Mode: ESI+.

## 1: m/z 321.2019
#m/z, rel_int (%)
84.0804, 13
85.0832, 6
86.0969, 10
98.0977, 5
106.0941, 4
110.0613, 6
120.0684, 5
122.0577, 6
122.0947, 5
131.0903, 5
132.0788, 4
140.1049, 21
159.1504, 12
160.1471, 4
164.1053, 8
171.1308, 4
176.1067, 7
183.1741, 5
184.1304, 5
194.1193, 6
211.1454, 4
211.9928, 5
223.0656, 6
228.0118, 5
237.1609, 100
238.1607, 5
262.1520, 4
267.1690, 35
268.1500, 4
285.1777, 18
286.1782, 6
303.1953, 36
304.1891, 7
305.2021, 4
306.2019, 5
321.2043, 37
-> Composition C14H29N2O6+; not identified further. A better scan would help confirm this. Elutes at 0.7 min.

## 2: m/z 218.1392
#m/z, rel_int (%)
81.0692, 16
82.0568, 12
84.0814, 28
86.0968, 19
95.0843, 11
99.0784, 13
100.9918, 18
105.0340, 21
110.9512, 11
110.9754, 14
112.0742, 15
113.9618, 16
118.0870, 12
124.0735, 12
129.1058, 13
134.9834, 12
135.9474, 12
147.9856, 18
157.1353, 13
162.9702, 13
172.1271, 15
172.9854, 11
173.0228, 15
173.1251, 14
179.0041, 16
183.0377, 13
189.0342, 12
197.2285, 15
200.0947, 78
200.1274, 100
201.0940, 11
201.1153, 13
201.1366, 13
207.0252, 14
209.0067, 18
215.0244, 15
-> Tentative composition C10H20NO4+. Some main peaks are unassigned, so the spectrum may be mixed. Elutes at 0.9 min.

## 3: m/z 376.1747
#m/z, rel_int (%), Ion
96.0564, 7, 
100.0707, 6, 
105.0301, 4, 
119.0759, 4, 
120.0806, 78, C8H10N+
128.0715, 6, 
133.0874, 5, 
140.0208, 5, 
147.0768, 5, 
148.9742, 3, 
149.0583, 58, 
150.0650, 9, 
166.0860, 100, C9H12NO2+
167.0981, 9, 
179.0032, 8, 
189.1204, 6, 
209.1198, 5, 
215.1346, 6, 
217.1281, 5, 
218.9197, 3, 
223.1434, 6, 
246.1289, 6, 
265.0247, 9, 
266.0890, 7, 
286.1802, 7, C18H24NO2+ (loss of C2H2O4)
316.1519, 6, 
329.0596, 5, 
333.0768, 5, 
361.1657, 5, 
374.0857, 6, 
-> Composition C20H26NO6+; not identified further. A better scan would help confirm this. Confidence 0.91. Elutes at 1.1 min.

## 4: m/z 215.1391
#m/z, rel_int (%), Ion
77.0586, 8, C3H9O2+ (loss of C7H10N2O)
80.0434, 6, 
81.8920, 4, 
84.9600, 14, 
116.0706, 100, C5H10NO2+ (loss of C5H9NO)
116.1182, 4, 
117.0780, 10, 
124.9897, 6, 
129.0048, 9, 
130.9561, 4, 
131.0736, 8, 
146.9924, 13, 
148.9503, 5, 
157.9729, 5, 
166.0882, 6, 
167.0847, 5, 
168.9247, 5, 
171.0285, 8, 
171.0469, 12, 
176.9281, 8, 
178.9194, 8, 
180.0371, 10, 
192.9973, 5, 
215.1372, 44, C10H19N2O3+ precursor
-> Tentative composition C10H19N2O3+. Confidence 0.59. Elutes at 1.6 min.

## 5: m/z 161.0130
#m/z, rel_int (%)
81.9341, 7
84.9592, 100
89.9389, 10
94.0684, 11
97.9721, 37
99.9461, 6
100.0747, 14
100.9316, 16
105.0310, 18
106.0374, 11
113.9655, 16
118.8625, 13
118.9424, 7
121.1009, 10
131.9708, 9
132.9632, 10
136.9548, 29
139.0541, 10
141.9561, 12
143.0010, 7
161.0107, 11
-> Likely inorganic or metal-containing ion. Confidence 0.65. Elutes at 1.8 min.

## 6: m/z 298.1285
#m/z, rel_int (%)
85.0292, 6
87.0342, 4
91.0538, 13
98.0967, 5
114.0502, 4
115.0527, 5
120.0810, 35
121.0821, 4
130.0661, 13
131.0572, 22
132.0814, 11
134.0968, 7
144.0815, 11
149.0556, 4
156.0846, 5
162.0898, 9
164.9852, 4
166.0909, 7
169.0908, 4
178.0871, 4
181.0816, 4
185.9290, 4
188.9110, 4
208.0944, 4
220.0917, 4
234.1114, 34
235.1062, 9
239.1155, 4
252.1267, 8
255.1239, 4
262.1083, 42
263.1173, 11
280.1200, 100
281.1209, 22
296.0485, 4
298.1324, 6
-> Composition C14H20NO6+; not identified further. A better scan would help confirm this. Elutes at 2.3 min.

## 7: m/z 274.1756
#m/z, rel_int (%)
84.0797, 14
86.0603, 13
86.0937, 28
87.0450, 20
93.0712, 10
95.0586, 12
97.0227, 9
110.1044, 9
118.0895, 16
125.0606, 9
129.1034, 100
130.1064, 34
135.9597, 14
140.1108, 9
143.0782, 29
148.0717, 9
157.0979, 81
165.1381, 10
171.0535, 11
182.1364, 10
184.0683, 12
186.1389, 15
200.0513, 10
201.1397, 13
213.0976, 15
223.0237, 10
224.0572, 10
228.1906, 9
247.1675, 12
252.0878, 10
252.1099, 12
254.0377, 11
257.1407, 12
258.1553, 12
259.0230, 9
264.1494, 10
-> By mass alone: 165.1381 C10H17N2+, 86.0603 C4H8NO+. Elutes at 2.6 min.

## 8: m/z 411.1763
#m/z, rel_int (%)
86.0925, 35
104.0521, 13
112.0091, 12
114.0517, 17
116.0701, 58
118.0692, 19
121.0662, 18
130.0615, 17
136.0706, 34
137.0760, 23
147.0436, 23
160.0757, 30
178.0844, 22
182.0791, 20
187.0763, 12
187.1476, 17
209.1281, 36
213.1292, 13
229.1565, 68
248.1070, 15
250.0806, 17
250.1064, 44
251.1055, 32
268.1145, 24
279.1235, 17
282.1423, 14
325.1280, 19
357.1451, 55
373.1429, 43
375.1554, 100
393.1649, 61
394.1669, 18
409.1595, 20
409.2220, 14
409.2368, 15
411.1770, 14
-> Tentative composition C19H27N2O8+. Elutes at 2.6 min.

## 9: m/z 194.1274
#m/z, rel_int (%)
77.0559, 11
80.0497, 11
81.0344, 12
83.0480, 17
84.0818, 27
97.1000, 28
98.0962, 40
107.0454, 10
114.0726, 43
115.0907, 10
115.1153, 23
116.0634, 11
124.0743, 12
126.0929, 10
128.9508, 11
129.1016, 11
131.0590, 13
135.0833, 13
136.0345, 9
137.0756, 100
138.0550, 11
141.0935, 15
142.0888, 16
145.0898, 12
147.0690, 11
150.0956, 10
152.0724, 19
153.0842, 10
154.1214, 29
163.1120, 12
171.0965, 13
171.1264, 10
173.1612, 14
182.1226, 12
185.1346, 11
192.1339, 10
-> By mass alone: 129.1016 C6H13N2O+, 98.0962 C6H12N+, 80.0497 C5H6N+. Elutes at 2.7 min.

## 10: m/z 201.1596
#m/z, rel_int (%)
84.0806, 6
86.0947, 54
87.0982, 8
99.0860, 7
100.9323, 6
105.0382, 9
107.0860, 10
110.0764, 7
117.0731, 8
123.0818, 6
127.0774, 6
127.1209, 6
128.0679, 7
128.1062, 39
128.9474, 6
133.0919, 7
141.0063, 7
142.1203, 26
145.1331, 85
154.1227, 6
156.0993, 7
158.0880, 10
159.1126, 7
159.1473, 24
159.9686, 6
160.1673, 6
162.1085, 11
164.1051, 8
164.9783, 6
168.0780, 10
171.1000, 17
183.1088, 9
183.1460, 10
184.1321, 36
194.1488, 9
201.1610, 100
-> Mass differences fit NH3 to 184.1321. By mass alone: 159.1126 C7H15N2O2+, 154.1227 C9H16NO+, 145.1331 C7H17N2O+, 128.1062 C7H14NO+, 84.0806 C5H10N+. Elutes at 2.7 min.

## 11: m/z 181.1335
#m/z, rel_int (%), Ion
78.0448, 3, 
79.0517, 2, 
80.0494, 24, C5H6N+ (loss of C5H11NO)
81.0693, 3, C6H9+ (loss of C4H8N2O)
84.0798, 13, C5H10N+ (loss of C5H7NO)
86.0954, 12, C5H12N+ (loss of C5H5NO)
87.0996, 6, 
93.0584, 4, 
97.0656, 4, C6H9O+ (loss of C4H8N2)
98.9727, 2, 
99.0450, 3, 
100.9839, 2, 
108.0434, 8, C6H6NO+ (loss of C4H11N)
119.0831, 3, 
121.0631, 9, 
121.0893, 4, 
123.0001, 3, 
123.0790, 8, 
125.0607, 5, 
135.0895, 3, 
136.1115, 66, C9H14N+ (loss of CH3NO)
137.0606, 3, 
137.0851, 3, 
137.1172, 9, 
146.0685, 3, 
146.0952, 3, 
149.1346, 2, 
151.0265, 2, 
153.1117, 2, 
153.1392, 58, C9H17N2+ (loss of CO)
163.0914, 5, 
164.1033, 5, 
165.0923, 5, 
166.1256, 4, 
167.0634, 2, 
181.1340, 100, C10H17N2O+ precursor
-> Tentative composition C10H17N2O+. This spectrum alone may not be enough to confirm it. Confidence 0.82. Elutes at 2.7 min.

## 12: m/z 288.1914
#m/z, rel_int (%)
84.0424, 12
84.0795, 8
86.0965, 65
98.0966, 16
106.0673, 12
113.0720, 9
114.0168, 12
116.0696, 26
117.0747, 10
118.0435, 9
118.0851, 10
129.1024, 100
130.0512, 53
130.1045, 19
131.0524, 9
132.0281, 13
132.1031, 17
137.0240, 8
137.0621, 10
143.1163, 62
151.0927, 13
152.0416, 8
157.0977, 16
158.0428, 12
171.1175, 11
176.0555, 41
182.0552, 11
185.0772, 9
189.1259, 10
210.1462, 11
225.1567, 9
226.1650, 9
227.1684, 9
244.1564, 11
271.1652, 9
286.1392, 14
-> By mass alone: 129.1024 C6H13N2O+, 98.0966 C6H12N+, 86.0965 C5H12N+. Elutes at 2.7 min.

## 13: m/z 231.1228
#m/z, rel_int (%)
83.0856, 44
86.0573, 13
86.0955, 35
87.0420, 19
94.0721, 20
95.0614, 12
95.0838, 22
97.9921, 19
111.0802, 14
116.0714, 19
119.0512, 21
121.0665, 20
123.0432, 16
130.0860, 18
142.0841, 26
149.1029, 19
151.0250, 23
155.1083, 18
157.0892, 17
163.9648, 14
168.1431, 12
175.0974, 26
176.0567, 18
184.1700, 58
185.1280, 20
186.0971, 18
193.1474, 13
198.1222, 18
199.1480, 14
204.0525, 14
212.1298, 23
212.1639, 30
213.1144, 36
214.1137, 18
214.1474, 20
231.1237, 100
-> By mass alone: 111.0802 C7H11O+, 83.0856 C6H11+. Elutes at 2.8 min.

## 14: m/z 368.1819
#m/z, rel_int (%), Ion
84.0780, 3, 
85.0287, 3, 
113.0614, 3, 
133.1005, 6, C10H13+
136.0520, 3, 
137.0439, 15, C4H9O5+
137.0954, 12, C9H13O+
148.0473, 10, 
149.0618, 4, 
163.1471, 4, 
191.1450, 9, 
197.1714, 3, 
218.1279, 57, C12H16N3O+ (loss of C5H10O5)
219.1341, 3, 
236.1389, 100, C12H18N3O2+ (loss of C5H8O4)
237.1418, 8, 
238.1463, 3, 
249.1164, 4, 
264.1508, 3, 
351.2365, 5, 
366.1429, 22, 
366.2506, 4, 
366.2752, 4, 
-> Ion C17H26N3O6+, likely [M+H]+ of C17H25N3O6; structure open. Confidence 0.89. Elutes at 3.0 min.
Chance of each structure for C17H25N3O6 [M+H]+: CCCCCC(O)c1cnc2ccn(C3OC(CO)C(O)C3O)c(=O)n12 (in silico) (0.15) | other (0.85)

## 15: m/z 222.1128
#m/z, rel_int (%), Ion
84.0784, 5, 
85.0506, 3, 
91.0544, 9, C7H7+ (loss of C5H9NO3)
98.0998, 4, 
99.0807, 3, 
103.0553, 6, 
109.0693, 4, 
115.0921, 4, 
115.1150, 5, 
120.0798, 100, C8H10N+ (loss of C4H6O3)
121.0845, 12, 
123.0582, 7, 
125.0527, 3, 
126.1039, 4, 
127.1277, 4, 
131.0020, 3, 
131.0878, 3, 
148.1128, 4, 
149.0175, 3, 
154.0757, 3, 
166.0859, 81, C9H12NO2+ (loss of C3H4O)
167.0871, 6, 
170.1198, 3, 
171.1116, 4, 
175.1028, 3, 
176.1081, 18, 
179.1102, 3, 
187.1311, 3, 
204.1362, 3, 
211.0294, 4, 
-> Ion C12H16NO3+, likely [M+H]+ of C12H15NO3; structure open. A better scan would help confirm this. Confidence 0.85. Elutes at 3.0 min.

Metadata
Species: Homo sapiens
Mass spectrometer: maXis
Preparation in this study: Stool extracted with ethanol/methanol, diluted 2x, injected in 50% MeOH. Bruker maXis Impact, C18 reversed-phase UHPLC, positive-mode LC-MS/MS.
Sample: clinical group: vaginal birth; treatment: antibiotic use within <1 month; material: stool; extract: 90% EtOH
Data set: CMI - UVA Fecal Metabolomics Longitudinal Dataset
Tags: CMI, GNPS, Fecal, Metabolomics
